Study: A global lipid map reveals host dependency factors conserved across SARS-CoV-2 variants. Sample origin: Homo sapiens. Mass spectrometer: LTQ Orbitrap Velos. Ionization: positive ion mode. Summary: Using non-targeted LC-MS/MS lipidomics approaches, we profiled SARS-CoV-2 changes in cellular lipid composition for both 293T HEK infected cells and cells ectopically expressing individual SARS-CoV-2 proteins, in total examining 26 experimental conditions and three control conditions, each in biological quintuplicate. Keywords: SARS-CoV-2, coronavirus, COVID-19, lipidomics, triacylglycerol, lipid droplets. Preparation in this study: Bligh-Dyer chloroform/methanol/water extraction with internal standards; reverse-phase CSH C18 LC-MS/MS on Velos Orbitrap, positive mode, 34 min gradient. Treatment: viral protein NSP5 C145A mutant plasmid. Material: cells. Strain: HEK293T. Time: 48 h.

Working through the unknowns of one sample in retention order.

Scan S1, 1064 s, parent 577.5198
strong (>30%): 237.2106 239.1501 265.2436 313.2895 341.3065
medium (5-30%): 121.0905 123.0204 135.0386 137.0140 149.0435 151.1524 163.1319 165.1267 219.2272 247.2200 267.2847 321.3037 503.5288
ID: The ion is C37H69O4+. Some main peaks are unassigned, so the spectrum may be mixed.

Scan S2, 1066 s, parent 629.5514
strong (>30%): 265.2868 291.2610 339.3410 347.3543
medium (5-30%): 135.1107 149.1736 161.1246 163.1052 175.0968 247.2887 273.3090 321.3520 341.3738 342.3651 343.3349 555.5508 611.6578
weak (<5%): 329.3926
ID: The ion is C41H73O4+. A better scan would help confirm this. Some main peaks are unassigned, so the spectrum may be mixed.

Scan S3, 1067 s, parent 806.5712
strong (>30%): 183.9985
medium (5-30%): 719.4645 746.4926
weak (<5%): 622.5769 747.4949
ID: Ion formula probably C46H81NO8P+.

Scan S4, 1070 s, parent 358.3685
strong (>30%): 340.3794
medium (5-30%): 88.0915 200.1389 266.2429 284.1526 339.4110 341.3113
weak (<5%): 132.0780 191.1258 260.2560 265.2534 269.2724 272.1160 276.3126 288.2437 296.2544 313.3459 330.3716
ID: Ion formula probably C22H48NO2+.

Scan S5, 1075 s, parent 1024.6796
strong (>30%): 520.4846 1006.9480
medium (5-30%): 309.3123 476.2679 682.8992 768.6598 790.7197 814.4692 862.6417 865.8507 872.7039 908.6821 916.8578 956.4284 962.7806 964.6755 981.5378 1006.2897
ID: Ion formula probably C52H98NO18+. A better scan would help confirm this. Some main peaks are unassigned, so the spectrum may be mixed.

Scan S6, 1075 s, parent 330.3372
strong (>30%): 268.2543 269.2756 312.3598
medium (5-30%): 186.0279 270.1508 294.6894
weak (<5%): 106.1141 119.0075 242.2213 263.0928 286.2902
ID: Ion formula probably C20H44NO2+. Some main peaks are unassigned, so the spectrum may be mixed.

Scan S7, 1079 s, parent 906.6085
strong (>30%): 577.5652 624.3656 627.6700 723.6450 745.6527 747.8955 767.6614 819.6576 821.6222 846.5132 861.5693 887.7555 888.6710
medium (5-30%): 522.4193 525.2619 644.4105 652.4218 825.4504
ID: Ion formula probably C47H89NO13P+.

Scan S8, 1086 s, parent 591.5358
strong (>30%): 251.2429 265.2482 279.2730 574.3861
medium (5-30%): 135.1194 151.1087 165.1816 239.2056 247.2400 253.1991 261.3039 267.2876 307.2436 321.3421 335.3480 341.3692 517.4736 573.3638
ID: Ion formula probably C38H71O4+. Some main peaks are unassigned, so the spectrum may be mixed.

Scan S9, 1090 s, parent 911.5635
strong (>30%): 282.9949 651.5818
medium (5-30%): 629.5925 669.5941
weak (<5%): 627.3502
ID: Likely formula C47H85O13P ([M+Na]+, ion C47H85NaO13P+). A better scan would help confirm this. (p = 0.72).
Peak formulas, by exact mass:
  651.5818 C39H81NaO3P+

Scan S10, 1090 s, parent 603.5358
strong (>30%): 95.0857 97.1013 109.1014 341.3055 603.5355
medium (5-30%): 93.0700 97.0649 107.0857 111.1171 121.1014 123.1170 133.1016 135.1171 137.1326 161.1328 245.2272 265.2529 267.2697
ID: Likely formula C39H72O5 ([M+H-H2O]+, ion C39H71O4+). Class: Glycerolipids. (p = 0.89).
Peak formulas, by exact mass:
  93.0700 C7H9+
  95.0857 C7H11+
  97.0649 C6H9O+
  97.1013 C7H13+
  107.0857 C8H11+
  109.1014 C8H13+
  111.1171 C8H15+
  121.1014 C9H13+
  123.1170 C9H15+
  133.1016 C10H13+
  135.1171 C10H15+
  137.1326 C10H17+
  161.1328 C12H17+
  245.2272 C18H29+
  265.2529 C18H33O+
  267.2697 C18H35O+
  341.3055 C21H41O3+
  603.5355 C39H71O4+ (precursor)

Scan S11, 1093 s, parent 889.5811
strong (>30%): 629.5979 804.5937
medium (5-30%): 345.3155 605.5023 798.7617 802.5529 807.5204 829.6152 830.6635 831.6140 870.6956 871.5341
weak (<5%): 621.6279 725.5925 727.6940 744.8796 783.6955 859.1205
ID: Ion formula probably C47H86O13P+. A better scan would help confirm this.

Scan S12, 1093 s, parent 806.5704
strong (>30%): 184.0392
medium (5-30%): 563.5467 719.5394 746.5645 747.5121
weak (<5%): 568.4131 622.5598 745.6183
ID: Tentatively the lipid PC 38:6 (C46H80NO8P, [M+H]+). A better scan would help confirm this. (p = 0.67).
Peak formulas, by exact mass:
  184.0392 C11H6NO2+
  719.5394 C43H76O6P+
  746.5645 C45H79O6P+•

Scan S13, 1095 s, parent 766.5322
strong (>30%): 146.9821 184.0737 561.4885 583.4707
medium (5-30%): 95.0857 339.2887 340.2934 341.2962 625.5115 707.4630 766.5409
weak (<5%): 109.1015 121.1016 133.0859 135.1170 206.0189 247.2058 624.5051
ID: Precursor loses C2H8NO4P to 625.5115. Fragments with one fitting formula: 95.0857 C7H11+.

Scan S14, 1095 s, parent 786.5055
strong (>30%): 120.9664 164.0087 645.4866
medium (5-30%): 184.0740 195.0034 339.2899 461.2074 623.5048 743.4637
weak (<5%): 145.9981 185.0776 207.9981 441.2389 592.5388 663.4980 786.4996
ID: Ion formula probably C43H74NNaO8P+. Class: Glycerophospholipids. (p = 0.80).
Peak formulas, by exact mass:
  164.0087 C2H8NNaO4P+
  195.0034 C3H9NaO6P+
  207.9981 C3H8NNaO6P+
  339.2899 C21H39O3+
  461.2074 C23H35NaO6P+
  645.4866 C41H66NaO4+
  743.4637 C41H69NaO8P+
  786.4996 C43H74NNaO8P+ (precursor)

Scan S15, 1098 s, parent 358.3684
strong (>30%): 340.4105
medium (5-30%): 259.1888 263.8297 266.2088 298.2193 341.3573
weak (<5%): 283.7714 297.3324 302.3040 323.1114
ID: Ion formula probably C22H48NO2+. Some main peaks are unassigned, so the spectrum may be mixed.

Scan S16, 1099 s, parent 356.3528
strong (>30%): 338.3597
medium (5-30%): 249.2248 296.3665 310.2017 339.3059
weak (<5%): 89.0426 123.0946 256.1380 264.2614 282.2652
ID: Ion formula probably C22H46NO2+. Some main peaks are unassigned, so the spectrum may be mixed.

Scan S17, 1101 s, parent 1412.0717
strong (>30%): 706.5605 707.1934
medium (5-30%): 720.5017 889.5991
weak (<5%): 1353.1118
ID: Ion formula probably C76H153N2O16P2+. Another ion of the same compound would help confirm this. Some main peaks are unassigned, so the spectrum may be mixed.

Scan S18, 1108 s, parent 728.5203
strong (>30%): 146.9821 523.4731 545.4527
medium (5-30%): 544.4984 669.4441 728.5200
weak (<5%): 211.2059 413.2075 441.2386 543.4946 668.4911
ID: Likely formula C38H76NO8P ([M+Na]+, ion C38H76NNaO8P+). Class: Glycerophospholipids. (p = 0.90).
Peak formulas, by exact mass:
  146.9821 C2H5NaO4P+
  728.5200 C38H76NNaO8P+ (precursor)

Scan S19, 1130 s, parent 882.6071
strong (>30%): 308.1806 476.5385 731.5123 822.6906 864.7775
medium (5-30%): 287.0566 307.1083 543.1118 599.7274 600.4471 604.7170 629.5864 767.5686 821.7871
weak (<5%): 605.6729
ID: Ion formula probably C45H89NO13P+. Another ion of the same compound would help confirm this.

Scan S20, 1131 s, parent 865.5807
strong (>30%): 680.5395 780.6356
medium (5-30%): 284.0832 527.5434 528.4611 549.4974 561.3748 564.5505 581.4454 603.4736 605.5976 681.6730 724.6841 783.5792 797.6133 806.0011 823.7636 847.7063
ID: Ion formula probably C45H86O13P+. Another ion of the same compound would help confirm this.

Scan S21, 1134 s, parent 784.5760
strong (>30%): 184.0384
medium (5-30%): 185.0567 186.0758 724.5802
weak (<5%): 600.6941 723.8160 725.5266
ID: Ion formula probably C44H81NO8P+. The selected precursor is its M+2 isotope peak.

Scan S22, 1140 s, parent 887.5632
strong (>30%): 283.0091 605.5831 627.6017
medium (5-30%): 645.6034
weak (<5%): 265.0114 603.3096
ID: Tentatively the lipid PI 38:4 (C47H83O13P, [M+H]+). (p = 0.58).
Peak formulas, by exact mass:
  283.0091 C11H7O9+

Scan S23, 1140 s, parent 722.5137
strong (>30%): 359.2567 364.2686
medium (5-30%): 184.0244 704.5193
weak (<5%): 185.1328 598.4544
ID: Ion formula probably C41H73NO7P+.

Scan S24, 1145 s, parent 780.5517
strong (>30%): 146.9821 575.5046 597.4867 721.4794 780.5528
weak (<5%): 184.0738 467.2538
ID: Likely formula C42H80NO8P ([M+Na]+, ion C42H80NNaO8P+). Class: Glycerophospholipids. (p = 0.83).
Peak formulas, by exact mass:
  146.9821 C2H5NaO4P+
  721.4794 C39H71NaO8P+
  780.5528 C42H80NNaO8P+ (precursor)

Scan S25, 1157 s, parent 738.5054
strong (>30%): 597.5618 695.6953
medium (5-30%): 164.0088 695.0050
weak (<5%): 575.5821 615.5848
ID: Ion formula probably C39H74NNaO8P+. Some main peaks are unassigned, so the spectrum may be mixed.
